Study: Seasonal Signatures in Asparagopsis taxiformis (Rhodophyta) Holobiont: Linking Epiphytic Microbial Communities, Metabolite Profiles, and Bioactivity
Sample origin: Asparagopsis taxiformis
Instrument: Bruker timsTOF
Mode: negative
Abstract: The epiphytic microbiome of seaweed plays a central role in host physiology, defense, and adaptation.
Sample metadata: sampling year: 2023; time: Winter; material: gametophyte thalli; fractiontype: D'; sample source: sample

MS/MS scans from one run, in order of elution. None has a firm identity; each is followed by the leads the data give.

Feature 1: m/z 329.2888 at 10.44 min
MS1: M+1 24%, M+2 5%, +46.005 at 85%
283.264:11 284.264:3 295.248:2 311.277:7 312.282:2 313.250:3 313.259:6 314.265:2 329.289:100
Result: Tentative composition C20H41OS-. This scan alone may not settle the call.

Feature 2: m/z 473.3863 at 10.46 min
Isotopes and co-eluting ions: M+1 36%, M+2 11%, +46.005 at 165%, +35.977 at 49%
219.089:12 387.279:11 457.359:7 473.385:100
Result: Tentative composition C27H53O6-. This scan alone may not settle the call.

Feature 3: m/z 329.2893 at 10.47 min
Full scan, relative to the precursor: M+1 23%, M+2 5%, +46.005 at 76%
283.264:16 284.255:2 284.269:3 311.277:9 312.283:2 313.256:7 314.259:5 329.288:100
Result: Tentative composition C20H41OS-. This scan alone may not settle the call.

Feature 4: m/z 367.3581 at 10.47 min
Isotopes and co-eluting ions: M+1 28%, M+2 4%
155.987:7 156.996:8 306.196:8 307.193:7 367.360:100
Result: Tentative composition C24H47O2-. This scan alone may not settle the call.

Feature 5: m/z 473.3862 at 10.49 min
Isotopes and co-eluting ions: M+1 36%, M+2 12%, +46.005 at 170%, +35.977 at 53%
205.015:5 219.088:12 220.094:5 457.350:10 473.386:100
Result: Tentative composition C27H53O6-. This scan alone may not settle the call.

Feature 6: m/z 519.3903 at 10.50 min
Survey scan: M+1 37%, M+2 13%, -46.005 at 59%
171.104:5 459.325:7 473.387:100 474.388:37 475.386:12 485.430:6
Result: Ion formula C28H55O8-; adduct and structure open. This scan alone may not settle the call.

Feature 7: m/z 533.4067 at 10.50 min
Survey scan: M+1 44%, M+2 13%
126.904:2 387.277:2 457.354:2 473.386:100[C27H53O6- (loss of C2H4O2)] 474.387:38 475.390:9
Result: Tentative composition C29H57O8-. This ion alone may not settle the call.

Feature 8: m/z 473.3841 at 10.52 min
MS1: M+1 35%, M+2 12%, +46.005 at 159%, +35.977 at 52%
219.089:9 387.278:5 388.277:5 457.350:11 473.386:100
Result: Tentative composition C27H53O6-. This scan alone may not settle the call.

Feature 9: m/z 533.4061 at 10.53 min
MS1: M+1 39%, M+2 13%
126.905:3 219.088:3 473.385:100[C27H53O6- (loss of C2H4O2)] 474.389:33 475.388:7
Result: Tentative composition C29H57O8-. This ion alone may not settle the call.

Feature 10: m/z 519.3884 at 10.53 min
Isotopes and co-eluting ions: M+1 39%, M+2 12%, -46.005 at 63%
126.905:6 473.385:100[C27H53O6- (loss of CH2O2)] 474.386:36 475.379:11 475.397:9
Result: Ion formula C28H55O8-; adduct and structure open. This scan alone may not settle the call.

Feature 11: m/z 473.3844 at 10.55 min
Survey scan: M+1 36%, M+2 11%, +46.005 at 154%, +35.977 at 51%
219.087:7[C9H15O6-] 387.277:8 457.353:7[C26H49O6- (loss of CH4)] 458.361:4 473.387:100[C27H53O6- precursor]
Result: Tentative composition C27H53O6-. This scan alone may not settle the call.

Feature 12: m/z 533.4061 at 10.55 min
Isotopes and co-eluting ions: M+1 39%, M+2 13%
126.905:2 219.090:4 473.386:100[C27H53O6- (loss of C2H4O2)] 474.390:34 475.388:6
Result: Tentative composition C29H57O8-. This ion alone may not settle the call.

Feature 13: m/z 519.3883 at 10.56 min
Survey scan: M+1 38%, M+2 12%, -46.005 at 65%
459.322:6 473.385:100[C27H53O6- (loss of CH2O2)] 474.390:42 475.386:12
Result: Ion formula C28H55O8-; adduct and structure open. This scan alone may not settle the call.

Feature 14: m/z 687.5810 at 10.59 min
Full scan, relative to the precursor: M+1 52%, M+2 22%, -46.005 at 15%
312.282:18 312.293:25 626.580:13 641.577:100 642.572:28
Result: Likely inorganic or metal-containing ion.

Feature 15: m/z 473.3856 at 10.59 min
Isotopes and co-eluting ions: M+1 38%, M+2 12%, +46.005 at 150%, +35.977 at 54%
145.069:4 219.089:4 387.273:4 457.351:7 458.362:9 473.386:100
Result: Tentative composition C27H53O6-. This scan alone may not settle the call.

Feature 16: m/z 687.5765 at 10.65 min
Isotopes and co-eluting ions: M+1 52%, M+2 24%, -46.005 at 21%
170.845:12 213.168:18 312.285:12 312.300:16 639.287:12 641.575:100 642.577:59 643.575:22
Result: Likely inorganic or metal-containing ion.

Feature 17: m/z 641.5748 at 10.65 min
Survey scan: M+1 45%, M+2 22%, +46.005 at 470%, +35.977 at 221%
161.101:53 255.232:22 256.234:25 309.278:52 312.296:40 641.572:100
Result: Tentative composition C39H77O6-. This scan alone may not settle the call.

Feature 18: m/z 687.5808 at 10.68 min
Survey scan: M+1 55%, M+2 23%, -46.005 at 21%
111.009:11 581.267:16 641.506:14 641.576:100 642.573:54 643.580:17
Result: Likely inorganic or metal-containing ion.

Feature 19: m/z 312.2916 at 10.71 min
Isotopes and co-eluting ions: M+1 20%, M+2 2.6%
264.270:47[C18H34N- (loss of CH4O2)] 265.268:17 274.885:13 312.292:100[C19H38NO2- precursor]
Result: Ion formula C19H38NO2-; adduct and structure open. This scan alone may not settle the call.

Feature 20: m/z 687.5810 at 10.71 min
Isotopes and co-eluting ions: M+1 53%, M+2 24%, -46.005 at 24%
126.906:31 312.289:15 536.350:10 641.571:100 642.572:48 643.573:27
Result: Likely inorganic or metal-containing ion.

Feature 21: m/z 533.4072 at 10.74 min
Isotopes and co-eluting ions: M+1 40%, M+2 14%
126.906:3 473.387:100[C27H53O6- (loss of C2H4O2)] 474.388:34 475.387:8
Result: Tentative composition C29H57O8-. This ion alone may not settle the call.

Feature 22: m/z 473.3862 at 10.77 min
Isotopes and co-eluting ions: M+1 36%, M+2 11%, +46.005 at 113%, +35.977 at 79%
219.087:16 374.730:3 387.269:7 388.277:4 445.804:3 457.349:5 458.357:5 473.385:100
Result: Ion formula C27H53O6-; adduct and structure open. This scan alone may not settle the call.

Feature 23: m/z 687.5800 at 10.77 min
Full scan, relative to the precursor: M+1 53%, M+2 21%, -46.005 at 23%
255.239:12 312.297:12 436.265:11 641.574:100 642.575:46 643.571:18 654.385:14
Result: Likely inorganic or metal-containing ion.

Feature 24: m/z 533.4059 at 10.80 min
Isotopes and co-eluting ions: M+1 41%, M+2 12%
473.386:100[C27H53O6- (loss of C2H4O2)] 474.388:25 475.384:5
Result: Tentative composition C29H57O8-. This ion alone may not settle the call.

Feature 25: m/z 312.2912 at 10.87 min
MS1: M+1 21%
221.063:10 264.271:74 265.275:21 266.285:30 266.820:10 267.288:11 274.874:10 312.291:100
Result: Ion formula C19H38NO2-; adduct and structure open. This scan alone may not settle the call.

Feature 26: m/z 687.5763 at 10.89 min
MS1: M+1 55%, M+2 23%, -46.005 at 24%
255.233:19[C16H31O2-] 312.292:12 641.574:100[C39H77O6- (loss of CH2O2)] 642.572:58
Result: Tentative composition C40H79O8-. This scan alone may not settle the call.

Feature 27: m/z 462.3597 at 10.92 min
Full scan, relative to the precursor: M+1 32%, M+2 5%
112.040:100[C5H6NO2-] 124.040:12[C6H6NO2-] 140.072:17[C7H10NO2-] 166.052:85[C8H8NO3-] 167.056:9 184.061:62[C8H10NO4-] 462.360:85[C28H48NO4- precursor]
Result: Tentative composition C28H48NO4-.

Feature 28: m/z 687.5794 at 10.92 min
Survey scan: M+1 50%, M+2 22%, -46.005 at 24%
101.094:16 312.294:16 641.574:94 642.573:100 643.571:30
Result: Likely inorganic or metal-containing ion.

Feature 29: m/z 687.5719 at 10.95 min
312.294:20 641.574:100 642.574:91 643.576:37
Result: Likely inorganic or metal-containing ion.
